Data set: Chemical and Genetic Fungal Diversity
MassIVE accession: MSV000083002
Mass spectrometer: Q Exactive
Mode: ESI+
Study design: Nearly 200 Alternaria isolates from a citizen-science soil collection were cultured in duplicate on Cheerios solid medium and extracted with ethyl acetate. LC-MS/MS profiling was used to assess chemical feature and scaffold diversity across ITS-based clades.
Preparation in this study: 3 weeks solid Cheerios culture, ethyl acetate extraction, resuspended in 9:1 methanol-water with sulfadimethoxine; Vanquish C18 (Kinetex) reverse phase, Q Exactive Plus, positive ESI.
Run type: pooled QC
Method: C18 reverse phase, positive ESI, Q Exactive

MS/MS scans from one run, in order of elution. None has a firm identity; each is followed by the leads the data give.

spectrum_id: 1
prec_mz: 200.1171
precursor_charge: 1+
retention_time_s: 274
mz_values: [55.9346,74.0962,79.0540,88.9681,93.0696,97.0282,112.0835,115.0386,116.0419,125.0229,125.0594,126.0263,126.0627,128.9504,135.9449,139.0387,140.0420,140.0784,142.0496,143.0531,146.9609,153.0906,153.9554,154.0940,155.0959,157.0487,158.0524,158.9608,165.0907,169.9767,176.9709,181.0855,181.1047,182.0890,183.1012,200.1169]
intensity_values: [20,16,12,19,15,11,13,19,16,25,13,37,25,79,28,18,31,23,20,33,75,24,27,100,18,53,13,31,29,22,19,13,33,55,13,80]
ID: Fragments with one fitting formula: 142.0496 C6H8NO3+, 125.0594 C7H9O2+, 93.0696 C7H9+, 79.0540 C6H7+, 74.0962 C4H12N+.

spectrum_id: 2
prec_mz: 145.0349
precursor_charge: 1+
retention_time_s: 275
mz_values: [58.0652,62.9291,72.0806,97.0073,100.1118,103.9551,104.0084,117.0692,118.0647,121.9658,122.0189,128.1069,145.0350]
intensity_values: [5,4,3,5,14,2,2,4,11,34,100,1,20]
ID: Unknown.

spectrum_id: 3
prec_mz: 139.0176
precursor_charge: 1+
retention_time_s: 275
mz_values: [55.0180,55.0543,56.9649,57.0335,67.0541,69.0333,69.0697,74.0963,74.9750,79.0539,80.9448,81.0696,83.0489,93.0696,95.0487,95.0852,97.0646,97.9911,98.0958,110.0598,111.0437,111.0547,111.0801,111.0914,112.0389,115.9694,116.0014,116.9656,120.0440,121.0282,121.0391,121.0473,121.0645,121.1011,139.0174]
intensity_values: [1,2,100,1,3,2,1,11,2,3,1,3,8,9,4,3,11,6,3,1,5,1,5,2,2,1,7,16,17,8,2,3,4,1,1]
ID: Reads as calcium adduct ion (CaC4H7N2O+).

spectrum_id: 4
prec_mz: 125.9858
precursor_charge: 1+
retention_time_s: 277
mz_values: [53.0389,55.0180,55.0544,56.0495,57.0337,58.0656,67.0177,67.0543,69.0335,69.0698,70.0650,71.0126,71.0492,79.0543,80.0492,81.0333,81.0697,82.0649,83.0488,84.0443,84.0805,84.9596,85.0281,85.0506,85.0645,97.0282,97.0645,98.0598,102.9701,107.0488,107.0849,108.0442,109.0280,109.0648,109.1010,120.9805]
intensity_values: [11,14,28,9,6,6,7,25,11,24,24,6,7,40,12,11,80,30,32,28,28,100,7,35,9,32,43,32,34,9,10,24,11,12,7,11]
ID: Not annotated.

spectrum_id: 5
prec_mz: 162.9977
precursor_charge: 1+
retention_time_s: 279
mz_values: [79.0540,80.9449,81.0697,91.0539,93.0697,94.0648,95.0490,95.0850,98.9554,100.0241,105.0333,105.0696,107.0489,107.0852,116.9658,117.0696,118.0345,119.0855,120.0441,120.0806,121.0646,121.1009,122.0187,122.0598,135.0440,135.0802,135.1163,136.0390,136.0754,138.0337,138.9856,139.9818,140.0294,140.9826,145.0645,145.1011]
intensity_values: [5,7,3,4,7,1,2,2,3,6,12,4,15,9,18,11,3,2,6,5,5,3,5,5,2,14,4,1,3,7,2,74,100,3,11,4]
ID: No confident match or formula.

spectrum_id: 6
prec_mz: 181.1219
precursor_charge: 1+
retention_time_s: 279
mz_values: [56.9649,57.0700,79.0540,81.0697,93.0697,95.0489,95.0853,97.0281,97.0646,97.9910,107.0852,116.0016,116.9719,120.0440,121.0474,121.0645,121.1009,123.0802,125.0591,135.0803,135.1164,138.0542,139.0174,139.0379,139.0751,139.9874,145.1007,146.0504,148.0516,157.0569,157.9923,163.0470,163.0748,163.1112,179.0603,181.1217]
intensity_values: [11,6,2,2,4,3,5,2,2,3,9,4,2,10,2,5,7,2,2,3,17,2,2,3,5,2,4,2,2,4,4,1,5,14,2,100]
ion: [null,"C4H9+ loss of C7H8O2","C6H7+ loss of C5H10O2","C6H9+ loss of C5H8O2","C7H9+ loss of C4H8O2","C6H7O+ loss of C5H10O","C7H11+ loss of C4H6O2","C5H5O2+ loss of C6H12","C6H9O+ loss of C5H8O",null,"C8H11+ loss of C3H6O2",null,null,null,null,"C8H9O+ loss of C3H8O","C9H13+ loss of C2H4O2","C8H11O+ loss of C3H6O","C7H9O2+ loss of C4H8","C9H11O+ loss of C2H6O","C10H15+ loss of CH2O2",null,null,null,"C8H11O2+ loss of C3H6",null,"C11H13+ loss of 2 H2O",null,null,null,null,null,null,"C11H15O+ loss of H2O",null,"precursor"]
ID: [M+H]+ of C11H16O2; best candidate, uncertain: Dihydroactinidiolide, CC1(C)CCCC2(C)OC(=O)C=C12.
Possible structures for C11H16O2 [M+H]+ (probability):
- 0.58 Dihydroactinidiolide, CC1(C)CCCC2(C)OC(=O)C=C12
- 0.03 6,6,8-trimethyl-2-oxabicyclo[3.3.1]non-7-en-3-one, CC1=CC(C)(C)C2CC(=O)OC1C2
- 0.03 5-(but-3-en-1-yl)-3-propylfuran-2(5H)-one, C=CCCC1C=C(CCC)C(=O)O1
- 0.36 other

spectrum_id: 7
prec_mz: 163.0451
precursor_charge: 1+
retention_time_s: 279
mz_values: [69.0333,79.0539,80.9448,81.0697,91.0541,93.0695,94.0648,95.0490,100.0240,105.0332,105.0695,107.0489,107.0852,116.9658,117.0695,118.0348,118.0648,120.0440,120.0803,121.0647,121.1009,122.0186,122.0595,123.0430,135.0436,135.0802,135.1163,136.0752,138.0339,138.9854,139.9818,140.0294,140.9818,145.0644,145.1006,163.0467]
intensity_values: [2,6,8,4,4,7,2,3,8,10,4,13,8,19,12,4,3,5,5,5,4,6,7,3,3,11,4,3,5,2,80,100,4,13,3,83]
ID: Fragments with one fitting formula: 117.0695 C9H9+.

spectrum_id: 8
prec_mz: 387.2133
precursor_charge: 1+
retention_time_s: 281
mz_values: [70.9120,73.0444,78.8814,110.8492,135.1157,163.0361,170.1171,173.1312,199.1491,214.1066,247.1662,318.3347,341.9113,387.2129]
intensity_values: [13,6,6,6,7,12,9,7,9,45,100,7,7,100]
ion: [null,null,null,null,"C10H15+","C7H8NaO3+",null,"C13H17+",null,null,"C14H24NaO2+ loss of C7H8O3",null,null,"precursor"]
ID: Likely formula C21H32O5 ([M+Na]+, ion C21H32NaO5+).
Possible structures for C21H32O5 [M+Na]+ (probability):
- 0.08 Talarolutin B, CC1CC(=O)C2=C(O1)OC1(C)CCC3C(C)(C)C(O)CC(O)C3(C)C1C2
- 0.04 CC1CC(=O)C2=C(O1)OC1(C)C(O)CC3C(C)(C)C(O)CCC3(C)C1C2
- 0.88 other
